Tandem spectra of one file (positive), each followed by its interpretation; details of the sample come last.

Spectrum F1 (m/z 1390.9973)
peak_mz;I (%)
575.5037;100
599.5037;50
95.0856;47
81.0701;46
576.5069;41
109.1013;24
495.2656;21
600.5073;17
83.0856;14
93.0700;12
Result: By mass alone: 109.1013 C8H13+, 95.0856 C7H11+, 93.0700 C7H9+, 83.0856 C6H11+, 81.0701 C6H9+. RT 5.9 min.

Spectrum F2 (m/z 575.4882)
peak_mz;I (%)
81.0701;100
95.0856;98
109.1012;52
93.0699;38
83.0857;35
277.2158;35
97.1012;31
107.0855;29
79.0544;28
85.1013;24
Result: Tentative formulas, best first: C33H67O7+ (100% of fragment height). If right, neutral C33H66O7, [M+H]+. Assuming C33H67O7+: peaks explained: 277.2158 C18H29O2+, 109.1012 C8H13+, 107.0855 C8H11+, 97.1012 C7H13+, 95.0856 C7H11+, 93.0699 C7H9+, 85.1013 C6H13+, 83.0857 C6H11+, 81.0701 C6H9+, 79.0544 C6H7+. RT 5.9 min.

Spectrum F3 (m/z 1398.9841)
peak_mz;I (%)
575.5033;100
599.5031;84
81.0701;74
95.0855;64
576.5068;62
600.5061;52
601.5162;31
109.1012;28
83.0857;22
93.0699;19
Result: By mass alone: 109.1012 C8H13+, 95.0855 C7H11+, 93.0699 C7H9+, 83.0857 C6H11+, 81.0701 C6H9+. RT 5.9 min.

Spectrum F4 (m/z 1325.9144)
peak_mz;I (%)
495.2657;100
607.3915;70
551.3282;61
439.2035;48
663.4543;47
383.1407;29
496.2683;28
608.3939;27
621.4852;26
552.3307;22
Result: Not annotated. RT 5.9 min.

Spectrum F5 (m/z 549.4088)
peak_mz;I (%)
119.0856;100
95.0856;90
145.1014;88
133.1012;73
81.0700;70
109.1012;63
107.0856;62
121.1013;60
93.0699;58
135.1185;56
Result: Tentative composition C40H53O+. (p = 0.66). RT 5.9 min.
Assigned peaks: 145.1014: C11H13+; 133.1012: C10H13+; 121.1013: C9H13+; 119.0856: C9H11+; 109.1012: C8H13+; 107.0856: C8H11+; 95.0856: C7H11+; 93.0699: C7H9+; 81.0700: C6H9+

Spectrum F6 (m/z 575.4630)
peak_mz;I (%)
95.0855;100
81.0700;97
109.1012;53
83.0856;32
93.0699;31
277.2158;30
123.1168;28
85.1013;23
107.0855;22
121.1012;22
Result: Tentative composition C36H63O5+. RT 6.0 min.
Assigned peaks: 277.2158: C18H29O2+; 123.1168: C9H15+; 121.1012: C9H13+; 109.1012: C8H13+; 107.0855: C8H11+; 95.0855: C7H11+; 93.0699: C7H9+; 85.1013: C6H13+; 83.0856: C6H11+; 81.0700: C6H9+

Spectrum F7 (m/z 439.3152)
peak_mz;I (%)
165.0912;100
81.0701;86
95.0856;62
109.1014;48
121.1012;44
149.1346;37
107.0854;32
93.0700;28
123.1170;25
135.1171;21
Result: By mass alone: 135.1171 C10H15+, 123.1170 C9H15+, 121.1012 C9H13+, 109.1014 C8H13+, 107.0854 C8H11+, 95.0856 C7H11+, 93.0700 C7H9+, 81.0701 C6H9+. RT 6.0 min.

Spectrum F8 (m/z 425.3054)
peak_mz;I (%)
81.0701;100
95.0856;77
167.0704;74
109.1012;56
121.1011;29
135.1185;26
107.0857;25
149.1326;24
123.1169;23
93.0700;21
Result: Ion C28H41O3+, likely [M+H]+ of C28H40O3; structure open. Likely class: Prenol lipids. (p = 0.90). RT 6.1 min.
Assigned peaks: 167.0704: C9H11O3+; 149.1326: C11H17+; 123.1169: C9H15+; 121.1011: C9H13+; 109.1012: C8H13+; 107.0857: C8H11+; 95.0856: C7H11+; 93.0700: C7H9+; 81.0701: C6H9+
Candidates for C28H40O3 [M+H]+, with the chance of each: COC1=CC(=O)C(C)=C(CC=C(C)CCC=C(C)CCC=C(C)CCC=C(C)C)C1=O 0.45; COC1=CC(=O)C(CC=C(C)CCC=C(C)CCC=C(C)CCC=C(C)C)=C(C)C1=O (in silico) 0.03; not listed 0.52

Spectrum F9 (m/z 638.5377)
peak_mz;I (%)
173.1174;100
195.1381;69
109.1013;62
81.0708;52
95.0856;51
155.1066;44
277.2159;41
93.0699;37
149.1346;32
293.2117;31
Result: By mass alone: 109.1013 C8H13+, 95.0856 C7H11+, 93.0699 C7H9+, 81.0708 C6H9+. RT 6.1 min.

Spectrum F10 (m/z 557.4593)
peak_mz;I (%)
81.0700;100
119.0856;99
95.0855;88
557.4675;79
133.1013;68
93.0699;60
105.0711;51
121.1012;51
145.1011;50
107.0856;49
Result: By mass alone: 145.1011 C11H13+, 133.1013 C10H13+, 121.1012 C9H13+, 119.0856 C9H11+, 107.0856 C8H11+, 105.0711 C8H9+, 95.0855 C7H11+, 93.0699 C7H9+, 81.0700 C6H9+. RT 6.1 min.

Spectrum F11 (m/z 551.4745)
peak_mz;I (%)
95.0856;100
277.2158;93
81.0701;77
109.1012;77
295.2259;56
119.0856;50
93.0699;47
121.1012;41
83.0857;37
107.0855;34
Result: By mass alone: 121.1012 C9H13+, 119.0856 C9H11+, 109.1012 C8H13+, 107.0855 C8H11+, 95.0856 C7H11+, 93.0699 C7H9+, 83.0857 C6H11+, 81.0701 C6H9+. RT 6.1 min.

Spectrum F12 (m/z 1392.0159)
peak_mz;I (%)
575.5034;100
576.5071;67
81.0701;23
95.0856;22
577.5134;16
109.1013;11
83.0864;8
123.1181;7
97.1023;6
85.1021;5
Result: By mass alone: 109.1013 C8H13+, 97.1023 C7H13+, 95.0856 C7H11+, 83.0864 C6H11+, 81.0701 C6H9+. RT 6.1 min.

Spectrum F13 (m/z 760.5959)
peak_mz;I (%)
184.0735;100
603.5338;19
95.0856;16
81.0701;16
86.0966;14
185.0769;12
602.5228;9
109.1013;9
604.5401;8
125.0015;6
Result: By mass alone: 109.1013 C8H13+, 95.0856 C7H11+, 86.0966 C5H12N+, 81.0701 C6H9+. RT 6.2 min.

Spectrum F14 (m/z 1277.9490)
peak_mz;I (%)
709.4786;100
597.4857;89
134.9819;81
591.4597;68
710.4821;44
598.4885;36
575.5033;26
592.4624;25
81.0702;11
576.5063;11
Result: By mass alone: 81.0702 C6H9+. RT 6.3 min.

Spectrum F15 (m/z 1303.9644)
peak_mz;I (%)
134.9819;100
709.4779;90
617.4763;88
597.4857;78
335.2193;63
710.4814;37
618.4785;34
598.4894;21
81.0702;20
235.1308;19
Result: By mass alone: 81.0702 C6H9+. RT 6.3 min.

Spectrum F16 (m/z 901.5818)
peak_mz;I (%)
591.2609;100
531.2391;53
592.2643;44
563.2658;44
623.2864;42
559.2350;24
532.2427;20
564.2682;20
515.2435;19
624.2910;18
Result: Ion C56H77N4O6+, likely [M+H]+ of C56H76N4O6; structure open. (p = 0.74). RT 6.3 min.
Assigned peaks: 623.2864: C36H39N4O6+; 591.2609: C35H35N4O5+; 563.2658: C34H35N4O4+; 559.2350: C34H31N4O4+; 531.2391: C33H31N4O3+
Candidates for C56H76N4O6 [M+H]+, with the chance of each: C=CC1=C(C)C2=NC1=CC1=NC(=CC3=C(C)C4=C(O)C(OC)(C(=O)OC)C(=C5NC(=C2)C(C)C5CCC(=O)OCC=C(C)CCCC(C)CCCC(C)CCCC(C)C)C4=N3)C(CC)=C1C 0.19; not listed 0.81

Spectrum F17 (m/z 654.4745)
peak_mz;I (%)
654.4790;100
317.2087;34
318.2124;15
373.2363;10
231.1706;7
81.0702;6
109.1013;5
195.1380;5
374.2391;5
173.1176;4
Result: By mass alone: 109.1013 C8H13+, 81.0702 C6H9+. RT 6.4 min.

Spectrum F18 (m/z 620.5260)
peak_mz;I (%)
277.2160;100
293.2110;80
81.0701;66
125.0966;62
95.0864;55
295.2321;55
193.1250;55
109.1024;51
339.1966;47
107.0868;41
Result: By mass alone: 125.0966 C8H13O+, 109.1024 C8H13+, 95.0864 C7H11+, 81.0701 C6H9+. RT 6.5 min.

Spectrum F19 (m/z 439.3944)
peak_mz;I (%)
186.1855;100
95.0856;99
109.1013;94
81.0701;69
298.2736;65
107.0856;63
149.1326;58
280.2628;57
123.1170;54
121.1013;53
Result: Tentative composition C31H51O+. (p = 0.82). RT 6.6 min.
Assigned peaks: 149.1326: C11H17+; 123.1170: C9H15+; 121.1013: C9H13+; 109.1013: C8H13+; 107.0856: C8H11+; 95.0856: C7H11+; 81.0701: C6H9+

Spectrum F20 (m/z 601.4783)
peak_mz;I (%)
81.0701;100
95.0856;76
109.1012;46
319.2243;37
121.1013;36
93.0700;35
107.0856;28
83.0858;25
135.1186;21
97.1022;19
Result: Tentative composition C36H66NaO5+. RT 6.6 min.
Assigned peaks: 319.2243: C18H32NaO3+; 121.1013: C9H13+; 109.1012: C8H13+; 107.0856: C8H11+; 97.1022: C7H13+; 95.0856: C7H11+; 93.0700: C7H9+; 83.0858: C6H11+; 81.0701: C6H9+

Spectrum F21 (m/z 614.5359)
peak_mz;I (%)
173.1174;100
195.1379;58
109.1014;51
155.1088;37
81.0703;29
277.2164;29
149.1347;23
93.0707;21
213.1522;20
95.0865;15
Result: Tentative formulas, best first: C36H72NO6+ (81% of fragment height). If right, neutral C36H68O6, [M+NH4]+. Assuming C36H72NO6+: peaks explained: 277.2164 C18H29O2+, 195.1379 C12H19O2+, 173.1174 C9H17O3+, 109.1014 C8H13+, 95.0865 C7H11+, 93.0707 C7H9+, 81.0703 C6H9+. RT 6.7 min.

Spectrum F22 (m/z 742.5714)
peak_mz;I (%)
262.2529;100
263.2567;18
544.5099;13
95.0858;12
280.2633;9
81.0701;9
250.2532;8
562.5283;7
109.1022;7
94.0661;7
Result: By mass alone: 109.1022 C8H13+, 95.0858 C7H11+, 94.0661 C6H8N+, 81.0701 C6H9+. Tentative formulas, best first: C40H82NNaO7P+ (89% of fragment height). RT 6.8 min.

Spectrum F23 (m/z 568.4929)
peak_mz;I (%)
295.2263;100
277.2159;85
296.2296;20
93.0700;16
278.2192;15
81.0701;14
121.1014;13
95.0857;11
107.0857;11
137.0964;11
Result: Ion C34H66NO5+, likely [M+NH4]+ of C34H62O5; structure open. (p = 0.80). RT 6.8 min.
Assigned peaks: 295.2263: C18H31O3+; 277.2159: C18H29O2+; 137.0964: C9H13O+; 121.1014: C9H13+; 107.0857: C8H11+; 95.0857: C7H11+; 93.0700: C7H9+; 81.0701: C6H9+

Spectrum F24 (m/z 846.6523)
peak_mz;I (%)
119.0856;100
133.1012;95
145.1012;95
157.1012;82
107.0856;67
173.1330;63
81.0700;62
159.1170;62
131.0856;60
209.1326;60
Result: By mass alone: 173.1330 C13H17+, 159.1170 C12H15+, 157.1012 C12H13+, 145.1012 C11H13+, 133.1012 C10H13+, 131.0856 C10H11+, 119.0856 C9H11+, 107.0856 C8H11+, 81.0700 C6H9+. RT 6.9 min.

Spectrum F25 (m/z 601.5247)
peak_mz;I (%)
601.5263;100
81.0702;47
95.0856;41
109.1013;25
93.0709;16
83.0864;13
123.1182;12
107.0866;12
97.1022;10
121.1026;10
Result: By mass alone: 109.1013 C8H13+, 107.0866 C8H11+, 97.1022 C7H13+, 95.0856 C7H11+, 93.0709 C7H9+, 83.0864 C6H11+, 81.0702 C6H9+. RT 6.9 min.

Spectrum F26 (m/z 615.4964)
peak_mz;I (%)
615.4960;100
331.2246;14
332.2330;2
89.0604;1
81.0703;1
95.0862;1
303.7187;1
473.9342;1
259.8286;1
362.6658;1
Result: Tentative composition C37H68NaO5+. RT 6.9 min.
Assigned peaks: 615.4960: C37H68NaO5+ precursor; 95.0862: C7H11+; 81.0703: C6H9+

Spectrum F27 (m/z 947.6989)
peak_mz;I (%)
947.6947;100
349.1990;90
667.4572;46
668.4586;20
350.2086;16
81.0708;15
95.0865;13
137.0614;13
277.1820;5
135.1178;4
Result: By mass alone: 95.0865 C7H11+, 81.0708 C6H9+. RT 6.9 min.

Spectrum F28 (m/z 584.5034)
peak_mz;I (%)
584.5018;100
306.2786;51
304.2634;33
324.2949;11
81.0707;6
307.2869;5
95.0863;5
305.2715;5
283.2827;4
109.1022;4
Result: Ion C38H66NO3+, likely [M+H]+ of C38H65NO3; structure open. Likely class: Fatty Acyls. (p = 0.82). RT 6.9 min.
Assigned peaks: 584.5018: C38H66NO3+ precursor; 306.2786: C20H36NO+; 304.2634: C20H34NO+; 109.1022: C8H13+; 95.0863: C7H11+; 81.0707: C6H9+
Candidates for C38H65NO3 [M+H]+, with the chance of each: CCC=CCC=CCC=CCCCCCCCC(=O)NCCOC(=O)CCCCCCCC=CCC=CCCCCC (in silico) 0.11; not listed 0.89

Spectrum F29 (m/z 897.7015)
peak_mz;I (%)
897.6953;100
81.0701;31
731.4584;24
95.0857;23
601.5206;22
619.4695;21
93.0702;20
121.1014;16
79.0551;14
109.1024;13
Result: Ion C57H94NaO6+, likely [M+Na]+ of C57H94O6; structure open. Likely class: Glycerolipids. (p = 0.77). RT 6.9 min.
Assigned peaks: 897.6953: C57H94NaO6+ precursor; 121.1014: C9H13+; 95.0857: C7H11+; 93.0702: C7H9+; 81.0701: C6H9+; 79.0551: C6H7+

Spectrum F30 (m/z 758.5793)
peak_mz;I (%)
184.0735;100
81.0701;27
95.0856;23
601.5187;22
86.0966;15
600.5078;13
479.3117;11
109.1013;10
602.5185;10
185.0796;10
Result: A weak lead: SM 36:4;O3, C41H77N2O7P, [M+NH4]+. (p = 0.56). RT 7.0 min.
Assigned peaks: 479.3117: C24H48O7P+; 184.0735: C5H15NO4P+; 109.1013: C8H13+; 95.0856: C7H11+; 86.0966: C5H12N+; 81.0701: C6H9+

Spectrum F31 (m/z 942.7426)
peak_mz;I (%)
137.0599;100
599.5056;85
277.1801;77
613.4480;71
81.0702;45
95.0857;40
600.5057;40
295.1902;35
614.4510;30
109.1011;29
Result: By mass alone: 109.1011 C8H13+, 95.0857 C7H11+, 81.0702 C6H9+. RT 7.0 min.

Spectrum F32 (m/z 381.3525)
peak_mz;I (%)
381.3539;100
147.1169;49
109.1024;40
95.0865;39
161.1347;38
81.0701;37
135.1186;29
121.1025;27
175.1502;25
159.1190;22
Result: Composition C28H45+; not identified further. A better scan would help confirm this. RT 7.0 min.

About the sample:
Organism or sample type: Zea mays
Acquired on: Q-Exactive
Study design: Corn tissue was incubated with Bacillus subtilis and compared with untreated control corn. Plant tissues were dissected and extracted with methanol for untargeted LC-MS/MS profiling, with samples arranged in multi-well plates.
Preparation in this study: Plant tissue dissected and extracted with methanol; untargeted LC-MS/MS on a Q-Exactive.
Material: corn plant tissue
Extract: methanol
Treatment: untreated control
Study: Corn-Bacillus Interaction V
